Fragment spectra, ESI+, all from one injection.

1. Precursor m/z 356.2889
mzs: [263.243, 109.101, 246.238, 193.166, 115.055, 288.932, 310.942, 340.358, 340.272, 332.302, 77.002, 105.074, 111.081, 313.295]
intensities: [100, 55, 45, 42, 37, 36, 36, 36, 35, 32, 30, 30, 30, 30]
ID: Small ions: 115.055 C9H7+, 111.081 C7H11O+. RT 404 s.

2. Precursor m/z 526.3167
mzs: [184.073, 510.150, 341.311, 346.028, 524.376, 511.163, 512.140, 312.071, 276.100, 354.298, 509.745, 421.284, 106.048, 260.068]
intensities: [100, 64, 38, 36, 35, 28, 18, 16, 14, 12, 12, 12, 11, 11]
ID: The ion is C24H49NO9P+. This scan alone may not settle the call. Some main peaks are unassigned, so the spectrum may be mixed. RT 414 s.

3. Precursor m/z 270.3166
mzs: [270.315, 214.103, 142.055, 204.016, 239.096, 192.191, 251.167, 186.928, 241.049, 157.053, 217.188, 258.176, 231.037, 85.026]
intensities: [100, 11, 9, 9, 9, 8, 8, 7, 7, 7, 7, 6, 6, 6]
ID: Tentative composition C18H40N+. This scan alone may not settle the call. RT 392 s.

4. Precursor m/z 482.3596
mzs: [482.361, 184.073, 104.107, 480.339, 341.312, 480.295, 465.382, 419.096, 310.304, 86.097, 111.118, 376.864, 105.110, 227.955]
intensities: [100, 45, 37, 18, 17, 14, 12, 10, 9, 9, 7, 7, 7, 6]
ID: The ion is C24H53NO6P+. This scan alone may not settle the call. RT 393 s.

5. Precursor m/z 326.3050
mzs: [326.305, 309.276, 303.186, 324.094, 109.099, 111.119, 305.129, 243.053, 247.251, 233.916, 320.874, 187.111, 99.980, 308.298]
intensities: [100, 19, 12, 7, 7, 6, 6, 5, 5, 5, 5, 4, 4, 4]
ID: The ion is C20H40NO2+. RT 408 s.

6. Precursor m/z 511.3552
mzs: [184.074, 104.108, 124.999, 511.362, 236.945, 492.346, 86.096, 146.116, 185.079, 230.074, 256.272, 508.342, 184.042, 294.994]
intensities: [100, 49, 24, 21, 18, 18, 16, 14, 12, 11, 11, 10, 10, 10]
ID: Small ions: 104.108 C5H14NO+, 86.096 C5H12N+. Possible markers: 104.108 (choline). RT 396 s.

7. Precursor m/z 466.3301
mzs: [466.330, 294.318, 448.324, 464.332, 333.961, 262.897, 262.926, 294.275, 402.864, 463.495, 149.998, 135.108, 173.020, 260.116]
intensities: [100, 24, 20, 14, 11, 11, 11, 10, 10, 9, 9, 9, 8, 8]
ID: Tentative composition C23H49NO6P+. RT 415 s.

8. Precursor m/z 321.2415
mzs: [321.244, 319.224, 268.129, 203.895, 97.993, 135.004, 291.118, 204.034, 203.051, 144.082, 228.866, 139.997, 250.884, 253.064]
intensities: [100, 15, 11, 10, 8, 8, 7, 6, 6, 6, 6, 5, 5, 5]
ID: Tentative composition C20H33O3+. This scan alone may not settle the call. RT 390 s.

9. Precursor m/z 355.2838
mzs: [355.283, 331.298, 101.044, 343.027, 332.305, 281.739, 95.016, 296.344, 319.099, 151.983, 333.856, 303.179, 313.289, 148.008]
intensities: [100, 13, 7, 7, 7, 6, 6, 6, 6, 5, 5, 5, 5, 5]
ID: The ion is C21H39O4+. This scan alone may not settle the call. RT 396 s.

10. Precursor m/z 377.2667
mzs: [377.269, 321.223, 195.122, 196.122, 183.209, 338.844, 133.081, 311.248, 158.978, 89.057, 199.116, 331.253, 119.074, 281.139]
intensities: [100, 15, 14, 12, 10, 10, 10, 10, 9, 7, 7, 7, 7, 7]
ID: Tentative composition C23H37O4+. This scan alone may not settle the call. RT 405 s.

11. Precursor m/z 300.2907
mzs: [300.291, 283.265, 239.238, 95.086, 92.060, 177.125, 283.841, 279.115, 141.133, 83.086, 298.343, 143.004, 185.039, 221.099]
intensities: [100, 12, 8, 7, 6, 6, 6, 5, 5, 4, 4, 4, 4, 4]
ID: The ion is C18H38NO2+. RT 398 s.

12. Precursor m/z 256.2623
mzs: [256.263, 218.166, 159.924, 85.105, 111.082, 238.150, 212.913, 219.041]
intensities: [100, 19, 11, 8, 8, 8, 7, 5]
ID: Tentative composition C16H34NO+. This scan alone may not settle the call. RT 415 s.

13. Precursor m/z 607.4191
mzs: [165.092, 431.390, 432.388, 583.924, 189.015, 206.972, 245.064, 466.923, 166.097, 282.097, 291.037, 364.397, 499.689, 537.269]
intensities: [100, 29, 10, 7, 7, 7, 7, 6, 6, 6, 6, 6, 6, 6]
label: ["C10H13O2+", "C29H51O2+", null, null, null, null, "C10H13O7+", null, null, null, null, null, null, null]
ID: Tentative composition C35H59O8+. Confidence 0.80. RT 412 s.

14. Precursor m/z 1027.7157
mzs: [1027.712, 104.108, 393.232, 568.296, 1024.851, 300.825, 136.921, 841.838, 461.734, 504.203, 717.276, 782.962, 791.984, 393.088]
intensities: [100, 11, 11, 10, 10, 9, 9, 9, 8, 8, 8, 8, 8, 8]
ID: Tentative composition C51H104NaO18+. Another ion of the same compound would help confirm this. RT 398 s.

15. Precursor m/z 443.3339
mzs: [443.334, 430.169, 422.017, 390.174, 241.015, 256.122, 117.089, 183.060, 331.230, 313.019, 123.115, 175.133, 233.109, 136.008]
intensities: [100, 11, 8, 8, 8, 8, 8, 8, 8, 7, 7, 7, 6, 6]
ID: Tentative composition C23H48NaO6+. Another ion of the same compound would help confirm this. RT 394 s.

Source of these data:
Sample origin: Homo sapiens
Acquired on: impact
Clinical group: healthy
Material: feces
Extract: ethanol-water (9:1)
Time: day 12
Method: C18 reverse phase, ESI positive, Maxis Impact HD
Dataset: Malawi Legume Study
